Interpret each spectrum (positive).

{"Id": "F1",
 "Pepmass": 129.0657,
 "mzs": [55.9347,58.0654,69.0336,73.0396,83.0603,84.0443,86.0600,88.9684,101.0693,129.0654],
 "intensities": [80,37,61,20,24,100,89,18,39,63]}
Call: [M+H]+ of C5H8N2O2; best candidate, uncertain: 5,6-dihydro thymine, CC1CNC(=O)NC1=O. (p = 0.68). It comes off at 4.6 min.
Chance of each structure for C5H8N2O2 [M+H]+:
- 5,6-dihydro thymine, CC1CNC(=O)NC1=O, p=0.68
- none of these, p=0.32
Annotated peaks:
- 129.0654 = precursor
- 86.0600 = C4H8NO+ (loss of HNCO)
- 84.0443 = C4H6NO+ (loss of CH3NO)
- 83.0603 = C4H7N2+ (loss of CH2O2)
- 73.0396 = C2H5N2O+ (loss of C3H4O)
- 69.0336 = C4H5O+ (loss of CH4N2O)
- 58.0654 = C3H8N+ (loss of C2HNO2)

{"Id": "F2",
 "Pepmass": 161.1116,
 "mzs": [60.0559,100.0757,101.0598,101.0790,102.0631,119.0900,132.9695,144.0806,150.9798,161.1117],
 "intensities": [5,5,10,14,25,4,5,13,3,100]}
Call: Ion formula probably C6H14N3O2+. The selected precursor is its M+1 isotope peak. It comes off at 4.6 min.

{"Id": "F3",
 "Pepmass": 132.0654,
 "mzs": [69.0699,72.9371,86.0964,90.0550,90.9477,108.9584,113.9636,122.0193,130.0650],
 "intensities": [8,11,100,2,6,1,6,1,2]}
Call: The ion is C5H10NO3+. Some main peaks are unassigned, so the spectrum may be mixed. It comes off at 4.7 min.

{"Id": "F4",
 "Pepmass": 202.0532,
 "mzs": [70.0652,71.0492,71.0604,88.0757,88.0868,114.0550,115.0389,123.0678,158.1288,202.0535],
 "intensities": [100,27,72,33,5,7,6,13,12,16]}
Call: C8H12NO3S+; most likely C8H11NO3S as [M+H]+. No structure assigned. (p = 0.89). It comes off at 4.7 min.
Annotated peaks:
- 202.0535 = precursor
- 123.0678 = C7H9NO+•
- 115.0389 = C5H7O3+ (loss of C3H5NS)
- 114.0550 = C5H8NO2+ (loss of C3H4OS)
- 88.0757 = C4H10NO+
- 71.0492 = C4H7O+
- 70.0652 = C4H8N+

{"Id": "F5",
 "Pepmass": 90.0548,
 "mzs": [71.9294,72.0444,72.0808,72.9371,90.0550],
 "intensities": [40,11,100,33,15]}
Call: C3H8NO2+; most likely C3H7NO2 as [M+H]+. No structure assigned. Some main peaks are unassigned, so the spectrum may be mixed. It comes off at 4.7 min.

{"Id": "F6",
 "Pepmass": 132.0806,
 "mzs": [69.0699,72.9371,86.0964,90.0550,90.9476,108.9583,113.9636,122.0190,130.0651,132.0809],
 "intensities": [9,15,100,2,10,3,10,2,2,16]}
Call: Ion formula probably C9H10N+. May be an in-source fragment. Some main peaks are unassigned, so the spectrum may be mixed. It comes off at 4.7 min.

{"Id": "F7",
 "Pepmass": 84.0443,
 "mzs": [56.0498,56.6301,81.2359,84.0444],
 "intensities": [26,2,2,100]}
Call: The ion is C4H6NO+. This scan alone may not settle the call. (p = 0.98). It comes off at 4.7 min.
Annotated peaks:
- 84.0444 = precursor
- 56.0498 = C3H6N+ (loss of CO)

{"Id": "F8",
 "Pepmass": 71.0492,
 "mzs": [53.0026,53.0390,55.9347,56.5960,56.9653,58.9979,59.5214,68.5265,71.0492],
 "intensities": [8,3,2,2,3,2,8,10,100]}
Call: The ion is C4H7O+. This scan alone may not settle the call. It comes off at 4.8 min.

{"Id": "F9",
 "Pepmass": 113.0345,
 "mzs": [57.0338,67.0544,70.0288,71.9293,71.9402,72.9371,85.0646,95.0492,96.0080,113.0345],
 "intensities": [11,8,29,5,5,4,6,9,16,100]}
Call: [M+H]+ of C4H4N2O2, probably Uracil, O=c1cc[nH]c(=O)[nH]1. (p = 0.77). It comes off at 4.8 min.
Chance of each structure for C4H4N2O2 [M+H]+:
- Uracil, O=c1cc[nH]c(=O)[nH]1, p=0.77
- none of these, p=0.23
Annotated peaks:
- 113.0345 = precursor
- 96.0080 = C4H2NO2+ (loss of NH3)
- 70.0288 = C3H4NO+ (loss of HNCO)
- 57.0338 = C3H5O+ (loss of CN2O)

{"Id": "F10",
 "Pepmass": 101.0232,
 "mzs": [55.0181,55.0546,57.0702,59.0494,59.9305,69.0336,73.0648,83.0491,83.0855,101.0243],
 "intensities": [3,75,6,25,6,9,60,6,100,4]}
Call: Ion formula probably C4H5O3+. Some main peaks are unassigned, so the spectrum may be mixed. It comes off at 4.8 min.

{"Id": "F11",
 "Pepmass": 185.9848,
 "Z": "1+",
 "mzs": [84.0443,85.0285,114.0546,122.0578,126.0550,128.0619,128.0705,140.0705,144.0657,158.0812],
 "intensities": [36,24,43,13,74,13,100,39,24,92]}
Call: No confident match or formula. It comes off at 4.8 min.

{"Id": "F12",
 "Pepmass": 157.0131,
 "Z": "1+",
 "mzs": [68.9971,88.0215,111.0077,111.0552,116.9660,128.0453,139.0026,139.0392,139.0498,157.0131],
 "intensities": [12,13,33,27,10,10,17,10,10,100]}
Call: C6H5O5+; most likely C6H4O5 as [M+H]+. No structure assigned. It comes off at 4.8 min.

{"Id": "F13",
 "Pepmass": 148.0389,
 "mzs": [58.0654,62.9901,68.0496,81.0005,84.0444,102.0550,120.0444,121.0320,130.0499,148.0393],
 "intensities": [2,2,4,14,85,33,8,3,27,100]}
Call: Ion formula probably C8H6NO2+. It comes off at 4.8 min.

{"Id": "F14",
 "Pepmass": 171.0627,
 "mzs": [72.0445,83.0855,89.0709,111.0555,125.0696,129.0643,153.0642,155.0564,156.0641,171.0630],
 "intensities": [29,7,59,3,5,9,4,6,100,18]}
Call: Ion formula probably C6H12NaO4+. The call may need more than this one scan. It comes off at 4.8 min.

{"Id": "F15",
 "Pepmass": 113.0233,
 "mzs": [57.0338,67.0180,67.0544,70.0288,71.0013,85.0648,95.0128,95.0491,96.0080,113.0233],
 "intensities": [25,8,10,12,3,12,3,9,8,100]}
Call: C5H5O3+; most likely C5H4O3 as [M+H]+. No structure assigned. It comes off at 4.9 min.

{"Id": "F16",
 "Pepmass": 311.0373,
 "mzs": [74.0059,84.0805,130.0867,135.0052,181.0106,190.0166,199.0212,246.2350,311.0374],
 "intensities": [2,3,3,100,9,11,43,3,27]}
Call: Tentative formulas, best first: C11H12NaO9+, score 0.30. Losses from the precursor: C6H8O6 to 135.0052. It comes off at 4.9 min.

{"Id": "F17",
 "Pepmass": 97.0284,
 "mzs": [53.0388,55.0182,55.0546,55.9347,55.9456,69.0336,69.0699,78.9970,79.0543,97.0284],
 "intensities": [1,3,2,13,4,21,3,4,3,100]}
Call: Ion formula probably C5H5O2+. It comes off at 4.9 min.

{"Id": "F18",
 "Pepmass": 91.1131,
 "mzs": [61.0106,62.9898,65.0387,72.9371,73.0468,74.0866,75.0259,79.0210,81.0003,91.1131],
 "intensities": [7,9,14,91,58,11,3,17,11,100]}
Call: Losses from the precursor: NH3 to 74.0866. It comes off at 4.9 min.

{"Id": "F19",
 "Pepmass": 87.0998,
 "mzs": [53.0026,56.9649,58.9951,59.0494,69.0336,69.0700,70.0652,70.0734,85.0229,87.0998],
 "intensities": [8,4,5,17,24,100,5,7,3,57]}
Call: The ion is C5H12N+. The selected precursor is its M+1 isotope peak. (p = 0.92). It comes off at 4.9 min.

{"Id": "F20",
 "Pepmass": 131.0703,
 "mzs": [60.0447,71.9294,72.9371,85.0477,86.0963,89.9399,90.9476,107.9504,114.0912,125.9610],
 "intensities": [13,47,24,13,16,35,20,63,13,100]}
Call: Reads as inorganic or metal-containing ion. (p = 0.80). It comes off at 4.9 min.

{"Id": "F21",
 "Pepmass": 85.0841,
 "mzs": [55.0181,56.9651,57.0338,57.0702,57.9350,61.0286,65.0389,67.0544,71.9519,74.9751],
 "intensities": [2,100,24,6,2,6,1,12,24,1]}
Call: The ion is C5H10N+. The selected precursor is its M+1 isotope peak. It comes off at 5.0 min.

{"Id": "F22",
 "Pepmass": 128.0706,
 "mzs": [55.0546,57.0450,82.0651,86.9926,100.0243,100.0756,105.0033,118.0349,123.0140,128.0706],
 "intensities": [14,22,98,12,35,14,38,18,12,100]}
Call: Ion formula probably C6H10NO2+. It comes off at 5.0 min.

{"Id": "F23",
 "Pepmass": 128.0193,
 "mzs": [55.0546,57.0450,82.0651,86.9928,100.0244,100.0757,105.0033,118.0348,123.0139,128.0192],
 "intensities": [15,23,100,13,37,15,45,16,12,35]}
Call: Likely magnesium adduct ion: MgC3H6NO3+. (p = 0.87). It comes off at 5.0 min.

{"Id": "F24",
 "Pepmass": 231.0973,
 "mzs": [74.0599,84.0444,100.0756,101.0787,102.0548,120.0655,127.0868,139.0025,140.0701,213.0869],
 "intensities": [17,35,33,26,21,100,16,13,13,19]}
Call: [M+H-H2O]+ of C9H16N2O6; a weak lead is Glu-Thr, CC(O)C(NC(=O)C(N)CCC(=O)O)C(=O)O or something close to it. Likely class: Carboxylic acids and derivatives. (p = 0.57). It comes off at 5.0 min.
Chance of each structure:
- CC(O)C(NC(=O)C1CCC(=O)N1)C(=O)O as [M+H]+, p=0.25
- Glu-Thr, CC(O)C(NC(=O)C(N)CCC(=O)O)C(=O)O as [M+H-H2O]+, p=0.20
- gamma-glutamylthreonine, CC(O)C(NC(=O)CCC(N)C(=O)O)C(=O)O as [M+H-H2O]+, p=0.04
- none of these, p=0.51
Annotated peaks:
- 213.0869 = C9H13N2O4+ (loss of H2O)
- 140.0701 = C7H10NO2+ (loss of C2H5NO3)
- 127.0868 = C6H11N2O+
- 120.0655 = C4H10NO3+
- 102.0548 = C4H8NO2+
- 100.0756 = C5H10NO+
- 84.0444 = C4H6NO+
- 74.0599 = C3H8NO+

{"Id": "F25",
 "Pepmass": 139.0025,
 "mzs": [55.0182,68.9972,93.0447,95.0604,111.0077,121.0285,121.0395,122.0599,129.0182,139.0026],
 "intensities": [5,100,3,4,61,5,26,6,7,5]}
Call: Ion formula probably C6H3O4+. (p = 0.74). It comes off at 5.0 min.
Annotated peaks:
- 139.0026 = precursor
- 111.0077 = C5H3O3+ (loss of CO)
- 68.9972 = C3HO2+ (loss of C3H2O2)
- 55.0182 = C3H3O+ (loss of C3O3)

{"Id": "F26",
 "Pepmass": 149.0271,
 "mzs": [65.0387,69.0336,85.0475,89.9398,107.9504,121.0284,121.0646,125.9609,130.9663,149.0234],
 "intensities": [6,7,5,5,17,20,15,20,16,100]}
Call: Low-mass fragments fit 69.0336 C4H5O+. It comes off at 5.0 min.

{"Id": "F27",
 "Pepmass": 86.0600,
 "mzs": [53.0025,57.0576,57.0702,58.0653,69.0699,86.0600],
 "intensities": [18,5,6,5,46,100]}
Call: The ion is C4H8NO+. This scan alone may not settle the call. It comes off at 5.0 min.

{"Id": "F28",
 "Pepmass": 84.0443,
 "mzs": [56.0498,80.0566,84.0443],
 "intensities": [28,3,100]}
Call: C4H6NO+; most likely C4H5NO as [M+H]+. No structure assigned. This scan alone may not settle the call. (p = 0.75). It comes off at 5.1 min.
Annotated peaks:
- 84.0443 = precursor
- 56.0498 = C3H6N+ (loss of CO)

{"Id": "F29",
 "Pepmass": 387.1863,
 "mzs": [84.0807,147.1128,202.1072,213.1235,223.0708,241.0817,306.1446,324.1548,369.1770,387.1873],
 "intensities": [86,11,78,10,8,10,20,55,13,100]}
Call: Ion formula probably C16H27N4O7+. (p = 0.61). It comes off at 5.1 min.
Annotated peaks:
- 387.1873 = precursor
- 369.1770 = C16H25N4O6+ (loss of H2O)
- 324.1548 = C15H22N3O5+ (loss of CH5NO2)
- 306.1446 = C15H20N3O4+ (loss of CH7NO3)
- 241.0817 = C10H13N2O5+
- 223.0708 = C10H11N2O4+
- 213.1235 = C10H17N2O3+
- 202.1072 = C9H16NO4+
- 147.1128 = C6H15N2O2+
- 84.0807 = C5H10N+

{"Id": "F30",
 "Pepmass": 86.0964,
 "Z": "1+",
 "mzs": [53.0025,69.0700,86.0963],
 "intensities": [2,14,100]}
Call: The ion is C5H12N+. This scan alone may not settle the call. (p = 0.98). It comes off at 5.1 min.
Annotated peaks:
- 86.0963 = precursor
- 69.0700 = C5H9+ (loss of NH3)

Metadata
Organism or sample type: Homo sapiens
Treatment: smokers
Method: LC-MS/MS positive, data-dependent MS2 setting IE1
Material: urine
Project: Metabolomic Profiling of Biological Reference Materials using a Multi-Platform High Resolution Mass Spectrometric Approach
